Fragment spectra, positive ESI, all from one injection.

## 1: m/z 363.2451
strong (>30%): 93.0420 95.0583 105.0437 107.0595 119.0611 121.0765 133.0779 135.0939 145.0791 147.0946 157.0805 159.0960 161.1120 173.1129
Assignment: No confident match or formula. Retention time: 6.2 min.

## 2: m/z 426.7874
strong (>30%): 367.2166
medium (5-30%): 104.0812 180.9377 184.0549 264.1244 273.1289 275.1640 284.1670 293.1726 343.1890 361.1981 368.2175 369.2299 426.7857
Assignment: Fragments with one fitting formula: 104.0812 C3H10N3O+. Retention time: 6.4 min.

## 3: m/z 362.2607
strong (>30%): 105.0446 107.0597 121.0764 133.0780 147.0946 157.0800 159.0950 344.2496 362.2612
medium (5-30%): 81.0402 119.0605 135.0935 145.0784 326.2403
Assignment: Neutral losses: H2O to 344.2496. Fragments with one fitting formula: 119.0605 C7H7N2+, 105.0446 C6H5N2+. Retention time: 7.0 min.

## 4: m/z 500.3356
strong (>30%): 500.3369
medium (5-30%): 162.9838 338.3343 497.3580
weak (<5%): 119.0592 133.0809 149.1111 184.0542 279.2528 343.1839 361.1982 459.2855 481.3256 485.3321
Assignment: No annotation. Retention time: 7.3 min.

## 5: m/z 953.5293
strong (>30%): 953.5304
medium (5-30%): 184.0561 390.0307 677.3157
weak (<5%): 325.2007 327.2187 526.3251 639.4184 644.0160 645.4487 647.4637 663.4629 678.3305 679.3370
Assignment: Unassigned. Retention time: 7.8 min.

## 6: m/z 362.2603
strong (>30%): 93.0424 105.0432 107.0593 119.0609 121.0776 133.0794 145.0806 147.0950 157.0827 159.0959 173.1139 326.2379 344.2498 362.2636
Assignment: Neutral losses: H2O to 344.2498, 2 H2O to 326.2379. Fragments with one fitting formula: 119.0609 C7H7N2+. Retention time: 8.2 min.

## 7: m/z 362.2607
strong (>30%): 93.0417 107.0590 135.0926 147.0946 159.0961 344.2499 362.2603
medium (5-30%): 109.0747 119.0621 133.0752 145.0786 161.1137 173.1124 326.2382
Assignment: Neutral losses: H2O to 344.2499, 2 H2O to 326.2382. Retention time: 8.6 min.

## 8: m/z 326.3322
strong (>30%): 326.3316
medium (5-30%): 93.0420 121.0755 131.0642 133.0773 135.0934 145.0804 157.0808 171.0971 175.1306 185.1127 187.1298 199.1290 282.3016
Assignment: No annotation. Retention time: 9.2 min.

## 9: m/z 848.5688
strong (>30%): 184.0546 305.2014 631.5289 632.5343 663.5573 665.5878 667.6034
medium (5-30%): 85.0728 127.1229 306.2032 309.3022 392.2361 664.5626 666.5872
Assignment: Fragments with one fitting formula: 127.1229 C7H15N2+. Retention time: 9.5 min.

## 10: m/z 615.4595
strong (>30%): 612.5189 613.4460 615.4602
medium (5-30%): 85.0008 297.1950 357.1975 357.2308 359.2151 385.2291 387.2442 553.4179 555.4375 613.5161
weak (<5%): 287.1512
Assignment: Neutral losses: C2H4O2 to 555.4375. Retention time: 9.7 min.

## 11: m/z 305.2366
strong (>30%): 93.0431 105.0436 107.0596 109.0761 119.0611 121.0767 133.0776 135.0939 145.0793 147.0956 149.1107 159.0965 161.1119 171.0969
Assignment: Unassigned. Retention time: 9.9 min.

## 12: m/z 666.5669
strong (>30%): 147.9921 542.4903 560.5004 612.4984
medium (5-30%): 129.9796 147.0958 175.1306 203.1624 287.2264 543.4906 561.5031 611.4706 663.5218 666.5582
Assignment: No confident match or formula. Retention time: 10.1 min.

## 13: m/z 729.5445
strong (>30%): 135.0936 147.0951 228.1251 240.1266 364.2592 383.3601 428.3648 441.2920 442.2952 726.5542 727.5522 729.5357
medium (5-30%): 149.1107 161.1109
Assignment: No confident match or formula. Retention time: 10.5 min.

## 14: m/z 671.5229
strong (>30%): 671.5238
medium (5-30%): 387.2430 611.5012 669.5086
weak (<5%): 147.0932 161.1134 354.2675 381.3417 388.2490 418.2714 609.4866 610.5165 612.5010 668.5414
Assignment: Neutral losses: C2H4O2 to 611.5012. Retention time: 10.6 min.

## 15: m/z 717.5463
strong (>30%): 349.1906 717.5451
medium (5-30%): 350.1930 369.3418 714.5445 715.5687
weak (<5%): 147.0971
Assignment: Ranked ion formulas (unconfirmed): C39H77N2O7S+, score 0.17. Retention time: 10.9 min.

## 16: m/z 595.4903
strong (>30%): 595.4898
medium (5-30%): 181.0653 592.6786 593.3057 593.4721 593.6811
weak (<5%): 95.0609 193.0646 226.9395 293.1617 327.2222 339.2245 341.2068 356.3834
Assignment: Fragments with one fitting formula: 95.0609 C5H7N2+. Retention time: 10.9 min.

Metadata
Organism or sample type: Sarcophyton glaucum
Instrument: maXis
Sample: material: soft coral crude extract; method: C18 reverse phase, ESI positive, maXis; strain: S. glaucum clade D; setting: Pinchers; latitude and longitude as deposited: 7.34 N, 134.43 E; extract: dichloromethane-methanol (1:1)
Study: Sarcophyton coral samples from Palau
